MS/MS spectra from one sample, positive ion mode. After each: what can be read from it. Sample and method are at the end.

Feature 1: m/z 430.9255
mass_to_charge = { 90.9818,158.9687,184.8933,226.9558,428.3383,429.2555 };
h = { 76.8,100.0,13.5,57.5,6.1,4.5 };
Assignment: Reads as inorganic or metal-containing ion. Observed at 12.2 min.

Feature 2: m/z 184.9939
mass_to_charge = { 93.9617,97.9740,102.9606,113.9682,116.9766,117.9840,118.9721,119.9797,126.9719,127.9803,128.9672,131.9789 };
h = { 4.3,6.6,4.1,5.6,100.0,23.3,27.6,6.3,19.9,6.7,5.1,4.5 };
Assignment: Reads as inorganic or metal-containing ion. Observed at 12.4 min.

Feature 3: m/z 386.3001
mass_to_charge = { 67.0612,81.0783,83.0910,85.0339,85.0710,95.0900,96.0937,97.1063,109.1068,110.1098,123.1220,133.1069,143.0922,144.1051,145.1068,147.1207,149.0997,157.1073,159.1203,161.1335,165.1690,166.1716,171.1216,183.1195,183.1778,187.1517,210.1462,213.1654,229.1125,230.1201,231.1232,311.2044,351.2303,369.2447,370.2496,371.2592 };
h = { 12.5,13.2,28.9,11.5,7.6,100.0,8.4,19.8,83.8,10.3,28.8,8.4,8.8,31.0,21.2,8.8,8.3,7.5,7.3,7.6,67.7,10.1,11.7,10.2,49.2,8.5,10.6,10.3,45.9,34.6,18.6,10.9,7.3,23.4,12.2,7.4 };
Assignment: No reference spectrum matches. No formula scored well. Low-mass fragments fit 161.1335 C12H17+, 143.0922 C5H11N4O+. Observed at 5.6 min.

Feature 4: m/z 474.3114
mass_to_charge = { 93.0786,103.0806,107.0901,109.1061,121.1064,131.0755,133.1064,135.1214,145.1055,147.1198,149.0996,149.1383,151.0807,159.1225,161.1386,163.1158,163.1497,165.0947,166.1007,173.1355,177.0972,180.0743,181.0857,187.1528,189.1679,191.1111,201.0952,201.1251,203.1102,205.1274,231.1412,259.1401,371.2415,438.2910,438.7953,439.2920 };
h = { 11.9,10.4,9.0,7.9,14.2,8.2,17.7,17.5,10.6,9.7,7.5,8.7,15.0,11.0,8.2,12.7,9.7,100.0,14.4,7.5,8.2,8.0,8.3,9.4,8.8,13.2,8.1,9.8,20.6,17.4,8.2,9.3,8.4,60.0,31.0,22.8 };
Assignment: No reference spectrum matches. No formula scored well. Precursor loses 2 H2O to 438.2910. Low-mass fragments fit 163.1497 C12H19+. Observed at 7.1 min.

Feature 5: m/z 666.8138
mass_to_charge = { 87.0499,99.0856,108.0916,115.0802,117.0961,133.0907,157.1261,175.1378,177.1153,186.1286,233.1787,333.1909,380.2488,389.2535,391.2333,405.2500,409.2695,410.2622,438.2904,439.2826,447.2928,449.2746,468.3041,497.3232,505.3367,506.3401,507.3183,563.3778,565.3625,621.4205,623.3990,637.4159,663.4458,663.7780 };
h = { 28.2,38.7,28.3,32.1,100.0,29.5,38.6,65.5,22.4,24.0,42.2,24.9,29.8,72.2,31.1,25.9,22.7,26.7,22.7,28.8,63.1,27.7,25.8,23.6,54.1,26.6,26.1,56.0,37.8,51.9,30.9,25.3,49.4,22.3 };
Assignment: Reads as inorganic or metal-containing ion. A better scan would help confirm this. Observed at 10.1 min.

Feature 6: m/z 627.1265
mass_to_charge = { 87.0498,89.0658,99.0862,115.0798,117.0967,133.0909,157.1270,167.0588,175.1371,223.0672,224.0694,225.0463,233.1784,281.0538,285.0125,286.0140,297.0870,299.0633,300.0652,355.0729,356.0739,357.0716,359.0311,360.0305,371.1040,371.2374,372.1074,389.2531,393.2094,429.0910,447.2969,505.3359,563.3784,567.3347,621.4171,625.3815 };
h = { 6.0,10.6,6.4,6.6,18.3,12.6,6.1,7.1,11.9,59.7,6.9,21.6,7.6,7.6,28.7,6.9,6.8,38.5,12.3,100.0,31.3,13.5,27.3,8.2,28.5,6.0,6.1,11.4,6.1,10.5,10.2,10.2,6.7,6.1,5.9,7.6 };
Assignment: Reads as siloxane background ion. Observed at 9.1 min.

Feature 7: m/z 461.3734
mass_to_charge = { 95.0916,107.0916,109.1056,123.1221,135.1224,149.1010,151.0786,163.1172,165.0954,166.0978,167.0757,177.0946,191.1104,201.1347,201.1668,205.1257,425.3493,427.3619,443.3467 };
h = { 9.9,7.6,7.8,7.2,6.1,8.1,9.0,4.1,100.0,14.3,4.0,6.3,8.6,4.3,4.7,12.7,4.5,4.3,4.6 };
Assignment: Tentative composition C28H49N2O3+. Some main peaks are unassigned, so the spectrum may be mixed. Observed at 7.5 min.

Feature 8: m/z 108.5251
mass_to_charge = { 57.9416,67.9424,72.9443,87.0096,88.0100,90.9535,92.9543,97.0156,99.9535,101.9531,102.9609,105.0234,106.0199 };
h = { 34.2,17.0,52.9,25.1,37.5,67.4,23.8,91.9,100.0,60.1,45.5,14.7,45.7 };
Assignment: Reads as inorganic or metal-containing ion. Observed at 12.4 min.

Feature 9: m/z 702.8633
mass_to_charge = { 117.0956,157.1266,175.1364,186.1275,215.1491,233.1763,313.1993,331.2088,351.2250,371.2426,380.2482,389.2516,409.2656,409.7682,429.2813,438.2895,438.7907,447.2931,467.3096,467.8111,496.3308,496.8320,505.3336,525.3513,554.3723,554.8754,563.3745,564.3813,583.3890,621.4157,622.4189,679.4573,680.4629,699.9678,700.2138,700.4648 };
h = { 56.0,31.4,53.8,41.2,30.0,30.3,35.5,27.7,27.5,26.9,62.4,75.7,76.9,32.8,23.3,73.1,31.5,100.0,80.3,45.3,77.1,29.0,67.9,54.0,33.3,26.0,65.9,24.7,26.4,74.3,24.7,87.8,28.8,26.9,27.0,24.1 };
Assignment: Likely salt cluster ion: C7H14O21P2Na9+. A better scan would help confirm this. Observed at 11.4 min.

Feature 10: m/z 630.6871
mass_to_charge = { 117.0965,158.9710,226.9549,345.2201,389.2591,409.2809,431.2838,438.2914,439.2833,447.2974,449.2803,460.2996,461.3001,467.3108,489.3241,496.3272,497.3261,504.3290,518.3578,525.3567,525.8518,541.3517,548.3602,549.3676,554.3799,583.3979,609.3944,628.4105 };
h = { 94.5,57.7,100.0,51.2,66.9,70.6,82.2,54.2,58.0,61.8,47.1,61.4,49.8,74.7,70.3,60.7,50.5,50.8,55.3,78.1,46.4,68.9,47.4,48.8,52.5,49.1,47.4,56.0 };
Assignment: Reads as inorganic or metal-containing ion. A better scan would help confirm this. Observed at 11.6 min.

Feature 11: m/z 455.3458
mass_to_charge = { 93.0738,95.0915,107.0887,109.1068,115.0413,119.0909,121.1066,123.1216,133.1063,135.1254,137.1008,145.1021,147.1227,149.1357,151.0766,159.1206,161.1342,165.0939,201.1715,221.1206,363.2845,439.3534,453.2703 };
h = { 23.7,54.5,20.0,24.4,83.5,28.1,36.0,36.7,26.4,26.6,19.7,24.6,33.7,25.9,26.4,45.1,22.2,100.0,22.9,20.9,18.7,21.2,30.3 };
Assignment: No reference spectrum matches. No formula scored well. Low-mass fragments fit 161.1342 C12H17+, 145.1021 C11H13+. Observed at 7.4 min.

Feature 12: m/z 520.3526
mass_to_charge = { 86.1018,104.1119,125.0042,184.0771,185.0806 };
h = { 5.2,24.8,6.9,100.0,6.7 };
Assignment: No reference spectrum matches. Tentative formulas, best first: C30H51NO4P+, score 0.63. Top candidate: [M+H]+ of C30H50NO4P. Observed at 6.5 min.

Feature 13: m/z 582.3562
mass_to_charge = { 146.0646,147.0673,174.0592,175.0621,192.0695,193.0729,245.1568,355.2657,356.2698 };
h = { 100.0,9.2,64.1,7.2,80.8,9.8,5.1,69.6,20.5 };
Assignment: Tentative composition C30H50N3O6S+. The selected precursor is its M+2 isotope peak. Observed at 6.3 min.

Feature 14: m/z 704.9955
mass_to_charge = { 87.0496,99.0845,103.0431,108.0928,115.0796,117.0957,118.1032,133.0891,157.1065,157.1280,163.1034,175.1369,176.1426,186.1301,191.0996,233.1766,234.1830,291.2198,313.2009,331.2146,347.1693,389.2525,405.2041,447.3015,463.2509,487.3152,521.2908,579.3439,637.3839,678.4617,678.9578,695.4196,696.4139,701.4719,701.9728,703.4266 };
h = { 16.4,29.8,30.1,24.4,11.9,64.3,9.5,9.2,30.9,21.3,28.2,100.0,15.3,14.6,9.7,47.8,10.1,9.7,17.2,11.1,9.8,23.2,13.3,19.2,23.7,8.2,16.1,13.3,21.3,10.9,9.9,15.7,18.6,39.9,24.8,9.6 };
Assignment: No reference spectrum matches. No formula scored well. Observed at 8.2 min.

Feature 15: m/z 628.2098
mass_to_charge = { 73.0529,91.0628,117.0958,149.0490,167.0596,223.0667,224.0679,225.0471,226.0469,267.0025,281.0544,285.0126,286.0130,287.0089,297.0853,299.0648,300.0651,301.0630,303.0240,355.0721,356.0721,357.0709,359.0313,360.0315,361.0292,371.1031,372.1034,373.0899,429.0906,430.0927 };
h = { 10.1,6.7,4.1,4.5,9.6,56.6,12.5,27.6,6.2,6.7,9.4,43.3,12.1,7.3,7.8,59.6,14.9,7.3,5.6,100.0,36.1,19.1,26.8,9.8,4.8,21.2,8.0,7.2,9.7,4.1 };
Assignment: Reads as siloxane background ion. Observed at 9.1 min.

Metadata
Sample origin: Mus musculus
MS platform: impact
Study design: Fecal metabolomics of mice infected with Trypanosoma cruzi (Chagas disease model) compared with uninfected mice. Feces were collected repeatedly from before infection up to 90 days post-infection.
Sample metadata: latitude and longitude as deposited: 32.84 N, 117.26 W; time: day 7 post-infection; treatment: Trypanosoma cruzi infection (CL+Luc); method: LC-MS C18 positive ESI, maXis Impact; material: feces; health: Chagas disease (infected); infection phase: post; extract: 50% methanol
Accession: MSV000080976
